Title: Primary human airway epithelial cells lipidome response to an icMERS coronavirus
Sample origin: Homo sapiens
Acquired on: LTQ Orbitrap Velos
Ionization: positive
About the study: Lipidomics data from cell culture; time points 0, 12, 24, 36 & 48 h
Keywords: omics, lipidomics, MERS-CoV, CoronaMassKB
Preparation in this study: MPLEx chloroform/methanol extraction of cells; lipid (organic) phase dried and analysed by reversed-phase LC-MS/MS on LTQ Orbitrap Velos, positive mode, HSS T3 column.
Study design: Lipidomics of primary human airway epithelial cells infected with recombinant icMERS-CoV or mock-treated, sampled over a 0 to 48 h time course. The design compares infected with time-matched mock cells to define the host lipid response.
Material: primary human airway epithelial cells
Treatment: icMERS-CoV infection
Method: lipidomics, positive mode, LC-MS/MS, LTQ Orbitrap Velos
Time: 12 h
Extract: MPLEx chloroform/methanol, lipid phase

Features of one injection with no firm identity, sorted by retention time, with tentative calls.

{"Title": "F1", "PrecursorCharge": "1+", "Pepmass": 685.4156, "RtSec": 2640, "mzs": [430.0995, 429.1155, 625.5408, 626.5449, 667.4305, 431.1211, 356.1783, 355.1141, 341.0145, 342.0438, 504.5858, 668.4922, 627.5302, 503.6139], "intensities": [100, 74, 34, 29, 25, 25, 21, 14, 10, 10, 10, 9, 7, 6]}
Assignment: Likely siloxane background ion. This scan alone may not settle the call.

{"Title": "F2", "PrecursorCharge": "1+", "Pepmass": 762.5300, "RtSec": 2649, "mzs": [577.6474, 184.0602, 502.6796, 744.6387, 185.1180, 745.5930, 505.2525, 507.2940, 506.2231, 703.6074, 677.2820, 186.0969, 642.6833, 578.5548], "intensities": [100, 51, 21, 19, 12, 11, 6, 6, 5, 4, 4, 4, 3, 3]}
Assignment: Tentative composition C40H77NO10P+. Another ion of the same compound would help confirm this. Much of the strong signal is not assigned to this ion.

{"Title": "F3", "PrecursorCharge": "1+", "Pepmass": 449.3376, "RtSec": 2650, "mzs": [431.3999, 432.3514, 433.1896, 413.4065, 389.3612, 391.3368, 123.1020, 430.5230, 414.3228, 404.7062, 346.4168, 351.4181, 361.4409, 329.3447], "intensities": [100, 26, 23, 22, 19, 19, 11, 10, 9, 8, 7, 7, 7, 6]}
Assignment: Tentative composition C26H45N2O4+. This scan alone may not settle the call. Much of the strong signal is not assigned to this ion.

{"Title": "F4", "PrecursorCharge": "1+", "Pepmass": 263.2696, "RtSec": 2659, "mzs": [132.1384, 187.0520, 141.0100], "intensities": [100, 28, 7], "label": ["C7H18NO+", "", ""]}
Assignment: Tentative composition C14H35N2O2+.

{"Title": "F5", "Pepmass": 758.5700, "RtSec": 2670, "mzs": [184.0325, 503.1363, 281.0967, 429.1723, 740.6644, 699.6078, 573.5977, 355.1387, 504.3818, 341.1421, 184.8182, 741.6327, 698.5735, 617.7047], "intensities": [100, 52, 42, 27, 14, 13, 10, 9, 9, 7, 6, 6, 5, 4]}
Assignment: Tentative composition C42H81NO8P+.

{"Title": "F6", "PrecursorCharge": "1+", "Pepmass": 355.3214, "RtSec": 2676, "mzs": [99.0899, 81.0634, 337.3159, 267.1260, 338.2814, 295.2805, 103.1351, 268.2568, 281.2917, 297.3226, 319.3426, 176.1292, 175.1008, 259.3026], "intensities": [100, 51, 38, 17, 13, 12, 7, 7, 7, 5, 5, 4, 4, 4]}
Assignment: Ion formula C22H43O3+; adduct and structure open. This scan alone may not settle the call. Much of the strong signal is not assigned to this ion.

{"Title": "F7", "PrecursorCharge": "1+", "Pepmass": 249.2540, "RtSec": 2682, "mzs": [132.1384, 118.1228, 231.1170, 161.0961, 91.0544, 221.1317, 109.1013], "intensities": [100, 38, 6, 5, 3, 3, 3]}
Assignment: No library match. No confident formula. By mass alone: 132.1384 C7H18NO+, 118.1228 C6H16NO+.

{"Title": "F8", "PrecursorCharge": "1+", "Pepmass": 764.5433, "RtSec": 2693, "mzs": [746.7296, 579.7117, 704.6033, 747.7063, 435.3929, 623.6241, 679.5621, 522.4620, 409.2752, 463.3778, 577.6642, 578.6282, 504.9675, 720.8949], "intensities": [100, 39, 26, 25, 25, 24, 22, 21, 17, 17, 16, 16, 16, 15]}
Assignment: Tentative composition C40H79NO10P+. Much of the strong signal is not assigned to this ion.

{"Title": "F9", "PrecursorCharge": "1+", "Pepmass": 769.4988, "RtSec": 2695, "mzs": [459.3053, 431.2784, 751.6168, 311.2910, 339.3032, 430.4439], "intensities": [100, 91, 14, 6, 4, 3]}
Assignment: Tentative composition C40H75NaO10P+. Another ion of the same compound would help confirm this.

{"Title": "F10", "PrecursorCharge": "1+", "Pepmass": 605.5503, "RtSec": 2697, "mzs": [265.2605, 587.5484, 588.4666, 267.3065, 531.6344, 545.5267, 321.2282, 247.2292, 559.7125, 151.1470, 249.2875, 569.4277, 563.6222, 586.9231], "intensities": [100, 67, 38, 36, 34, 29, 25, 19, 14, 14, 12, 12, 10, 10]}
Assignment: Ion formula C39H73O4+; adduct and structure open. This scan alone may not settle the call.

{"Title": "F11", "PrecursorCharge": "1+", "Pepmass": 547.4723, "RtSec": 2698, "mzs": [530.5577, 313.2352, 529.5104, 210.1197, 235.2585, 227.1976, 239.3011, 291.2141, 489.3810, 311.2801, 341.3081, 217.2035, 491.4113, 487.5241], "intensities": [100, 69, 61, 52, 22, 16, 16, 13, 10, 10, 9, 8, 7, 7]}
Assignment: Ion formula C35H63O4+; adduct and structure open. This scan alone may not settle the call. Much of the strong signal is not assigned to this ion.

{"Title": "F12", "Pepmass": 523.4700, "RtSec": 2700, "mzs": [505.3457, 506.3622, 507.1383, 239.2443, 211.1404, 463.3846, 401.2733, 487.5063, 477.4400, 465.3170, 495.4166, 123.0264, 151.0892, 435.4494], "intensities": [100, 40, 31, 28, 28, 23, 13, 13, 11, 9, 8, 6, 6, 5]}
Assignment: Ion formula C33H63O4+; adduct and structure open. This scan alone may not settle the call. Much of the strong signal is not assigned to this ion.

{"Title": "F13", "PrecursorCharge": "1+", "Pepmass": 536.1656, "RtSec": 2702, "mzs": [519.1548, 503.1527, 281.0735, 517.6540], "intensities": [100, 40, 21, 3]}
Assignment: Likely siloxane background ion. This scan alone may not settle the call.

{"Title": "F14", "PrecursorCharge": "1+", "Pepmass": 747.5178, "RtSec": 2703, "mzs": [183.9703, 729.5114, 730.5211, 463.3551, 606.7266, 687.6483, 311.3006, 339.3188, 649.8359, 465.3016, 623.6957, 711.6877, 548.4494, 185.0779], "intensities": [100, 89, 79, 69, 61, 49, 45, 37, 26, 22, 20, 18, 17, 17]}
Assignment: Tentative composition C40H76O10P+. This scan alone may not settle the call.

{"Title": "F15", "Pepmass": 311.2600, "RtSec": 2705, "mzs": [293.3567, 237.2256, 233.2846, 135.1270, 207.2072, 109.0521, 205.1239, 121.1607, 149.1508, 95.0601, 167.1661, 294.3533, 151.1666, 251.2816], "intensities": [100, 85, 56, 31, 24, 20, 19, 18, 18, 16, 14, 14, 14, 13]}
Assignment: Tentative composition C19H35O3+. This scan alone may not settle the call. Much of the strong signal is not assigned to this ion.
